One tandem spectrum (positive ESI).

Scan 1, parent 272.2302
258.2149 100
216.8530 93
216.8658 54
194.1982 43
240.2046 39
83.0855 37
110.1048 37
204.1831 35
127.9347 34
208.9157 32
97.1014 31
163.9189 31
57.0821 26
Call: Composition C16H31O3+; not identified further. The selected precursor is its M+1 isotope peak. Retention time: 22.9 min.

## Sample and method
Source given for the study: environmental samples
Sample metadata: material: algae extract 5% in marine DOM; extract: PPL solid-phase extraction; method: laboratory 24
Study: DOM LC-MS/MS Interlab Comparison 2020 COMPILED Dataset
